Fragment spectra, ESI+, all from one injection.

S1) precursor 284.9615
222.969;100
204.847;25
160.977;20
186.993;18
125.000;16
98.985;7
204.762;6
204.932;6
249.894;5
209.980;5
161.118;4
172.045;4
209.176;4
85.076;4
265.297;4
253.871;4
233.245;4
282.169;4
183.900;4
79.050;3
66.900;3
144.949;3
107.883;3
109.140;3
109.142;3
The ion is C6H13Cl3O4P+. This scan alone may not settle the call. tR 1.3 min.

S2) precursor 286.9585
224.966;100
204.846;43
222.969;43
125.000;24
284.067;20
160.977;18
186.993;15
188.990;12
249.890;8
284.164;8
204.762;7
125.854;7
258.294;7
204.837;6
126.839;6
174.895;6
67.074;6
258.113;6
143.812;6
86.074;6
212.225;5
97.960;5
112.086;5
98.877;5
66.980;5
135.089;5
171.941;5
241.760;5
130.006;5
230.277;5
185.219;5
Reads as inorganic or metal-containing ion. tR 1.8 min.

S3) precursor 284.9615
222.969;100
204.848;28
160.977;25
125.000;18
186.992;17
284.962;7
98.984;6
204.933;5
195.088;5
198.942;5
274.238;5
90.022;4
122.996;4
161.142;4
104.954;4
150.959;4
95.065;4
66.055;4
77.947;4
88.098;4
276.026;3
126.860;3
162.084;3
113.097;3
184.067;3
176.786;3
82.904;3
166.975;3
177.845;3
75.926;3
[M+H]+ of C6H12Cl3O4P, probably Tris(2-chloroethyl) phosphate, O=P(OCCCl)(OCCCl)OCCCl. This scan alone may not settle the call. tR 2.3 min.
Structure candidates for C6H12Cl3O4P [M+H]+, most likely first: Tris(2-chloroethyl) phosphate, O=P(OCCCl)(OCCCl)OCCCl: 0.89 | not listed: 0.11

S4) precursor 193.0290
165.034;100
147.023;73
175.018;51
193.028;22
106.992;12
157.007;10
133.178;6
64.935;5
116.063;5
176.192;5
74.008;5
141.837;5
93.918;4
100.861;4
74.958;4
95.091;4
Mass differences fit H2O to 175.018, CO to 165.034, CH2O2 to 147.023. No formula scored well. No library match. tR 3.6 min.

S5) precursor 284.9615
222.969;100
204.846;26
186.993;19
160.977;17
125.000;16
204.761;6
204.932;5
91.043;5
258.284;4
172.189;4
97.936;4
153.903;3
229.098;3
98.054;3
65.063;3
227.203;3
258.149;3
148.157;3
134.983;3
The ion is C6H13Cl3O4P+. This scan alone may not settle the call. tR 3.1 min.

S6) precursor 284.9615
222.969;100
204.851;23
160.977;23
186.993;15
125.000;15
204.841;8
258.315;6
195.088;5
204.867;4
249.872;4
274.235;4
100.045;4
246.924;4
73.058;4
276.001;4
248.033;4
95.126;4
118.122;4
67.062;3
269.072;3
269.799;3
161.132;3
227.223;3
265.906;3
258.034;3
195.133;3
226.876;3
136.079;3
The ion is C6H13Cl3O4P+. This scan alone may not settle the call. tR 3.7 min.

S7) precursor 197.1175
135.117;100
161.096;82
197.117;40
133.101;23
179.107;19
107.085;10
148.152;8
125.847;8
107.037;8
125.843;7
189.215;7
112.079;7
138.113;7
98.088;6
Mass differences fit H2O to 179.107, 2 H2O to 161.096, CH2O2 + H2O to 133.101. [M+H]+ of C11H16O3, probably Loliolide, CC1(C)CC(O)CC2(C)OC(=O)C=C12. tR 2.2 min.
Structure candidates for C11H16O3 [M+H]+, most likely first: Loliolide, CC1(C)CC(O)CC2(C)OC(=O)C=C12: 0.78 | 8-hydroxy-5,5-dimethyl-4-oxatricyclo[5.2.1.02,6]decan-3-one, CC1(C)OC(=O)C2C3CC(O)C(C3)C21: 0.03 | not listed: 0.19

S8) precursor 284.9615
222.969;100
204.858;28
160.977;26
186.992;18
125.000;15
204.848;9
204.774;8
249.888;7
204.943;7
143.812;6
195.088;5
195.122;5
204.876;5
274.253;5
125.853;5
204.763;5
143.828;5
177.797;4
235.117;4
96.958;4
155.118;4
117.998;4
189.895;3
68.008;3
[M+H]+ of C6H12Cl3O4P, probably Tris(2-chloroethyl) phosphate, O=P(OCCCl)(OCCCl)OCCCl. This scan alone may not settle the call. tR 0.9 min.
Structure candidates for C6H12Cl3O4P [M+H]+, most likely first: Tris(2-chloroethyl) phosphate, O=P(OCCCl)(OCCCl)OCCCl: 0.81 | not listed: 0.19

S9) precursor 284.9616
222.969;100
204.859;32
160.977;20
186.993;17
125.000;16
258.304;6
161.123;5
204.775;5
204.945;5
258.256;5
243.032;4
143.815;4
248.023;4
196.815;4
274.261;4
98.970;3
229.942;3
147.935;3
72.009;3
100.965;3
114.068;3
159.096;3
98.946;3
The ion is C6H13Cl3O4P+. This scan alone may not settle the call. tR 0.3 min.

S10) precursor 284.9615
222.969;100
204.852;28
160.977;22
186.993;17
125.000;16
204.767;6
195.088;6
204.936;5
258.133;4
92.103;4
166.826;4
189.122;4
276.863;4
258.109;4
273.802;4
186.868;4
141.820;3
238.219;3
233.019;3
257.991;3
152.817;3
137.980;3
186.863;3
The ion is C6H13Cl3O4P+. This scan alone may not settle the call. tR 4.7 min.

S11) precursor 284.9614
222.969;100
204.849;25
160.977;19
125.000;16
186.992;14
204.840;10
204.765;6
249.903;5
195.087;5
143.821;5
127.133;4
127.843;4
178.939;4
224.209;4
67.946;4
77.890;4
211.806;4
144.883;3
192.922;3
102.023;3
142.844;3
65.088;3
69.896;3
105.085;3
The ion is C6H13Cl3O4P+. This scan alone may not settle the call. tR 5.2 min.

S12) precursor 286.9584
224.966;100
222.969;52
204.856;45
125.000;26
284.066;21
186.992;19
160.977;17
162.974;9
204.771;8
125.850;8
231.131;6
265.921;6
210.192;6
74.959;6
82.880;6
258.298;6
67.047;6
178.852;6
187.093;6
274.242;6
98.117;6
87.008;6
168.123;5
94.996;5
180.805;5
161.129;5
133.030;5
Tentative composition C6H13Cl3O4P+. The selected precursor is its M+2 isotope peak. tR 0.9 min.

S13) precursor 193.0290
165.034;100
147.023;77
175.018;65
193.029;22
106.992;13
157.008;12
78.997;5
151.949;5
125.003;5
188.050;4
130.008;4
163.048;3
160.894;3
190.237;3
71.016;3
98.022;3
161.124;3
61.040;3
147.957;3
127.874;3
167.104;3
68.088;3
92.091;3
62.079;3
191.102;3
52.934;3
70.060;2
Mass differences fit H2O to 175.018, CO to 165.034, 2 H2O to 157.008, CH2O2 to 147.023. No formula scored well. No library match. tR 0.2 min.

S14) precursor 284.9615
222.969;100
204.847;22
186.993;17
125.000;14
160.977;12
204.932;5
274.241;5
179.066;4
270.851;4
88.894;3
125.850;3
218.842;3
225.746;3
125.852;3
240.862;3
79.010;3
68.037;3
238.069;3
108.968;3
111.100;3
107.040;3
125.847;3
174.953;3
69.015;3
The ion is C6H13Cl3O4P+. This scan alone may not settle the call. tR 4.1 min.

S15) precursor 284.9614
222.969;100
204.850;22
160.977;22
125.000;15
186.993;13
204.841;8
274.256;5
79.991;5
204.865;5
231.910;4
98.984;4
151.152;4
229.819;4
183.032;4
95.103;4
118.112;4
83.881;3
The ion is C6H13Cl3O4P+. This scan alone may not settle the call. tR 1.8 min.

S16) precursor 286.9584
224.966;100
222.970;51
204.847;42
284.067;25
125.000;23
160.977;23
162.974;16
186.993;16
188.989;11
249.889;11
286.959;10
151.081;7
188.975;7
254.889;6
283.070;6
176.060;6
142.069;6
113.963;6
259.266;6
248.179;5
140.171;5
Tentative composition C6H13Cl3O4P+. The selected precursor is its M+2 isotope peak. tR 5.7 min.

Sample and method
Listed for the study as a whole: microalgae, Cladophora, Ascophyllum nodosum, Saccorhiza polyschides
Mass spectrometer: LTQ Orbitrap
Study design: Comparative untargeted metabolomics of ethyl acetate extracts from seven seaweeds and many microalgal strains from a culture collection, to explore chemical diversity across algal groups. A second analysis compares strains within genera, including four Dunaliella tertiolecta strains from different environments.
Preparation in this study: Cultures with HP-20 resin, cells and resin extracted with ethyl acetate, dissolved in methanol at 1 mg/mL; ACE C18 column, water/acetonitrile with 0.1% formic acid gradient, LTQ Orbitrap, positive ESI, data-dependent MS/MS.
Sample: strain: CCAP 909-3; extract: ethyl acetate; material: microalgal culture extract
Title: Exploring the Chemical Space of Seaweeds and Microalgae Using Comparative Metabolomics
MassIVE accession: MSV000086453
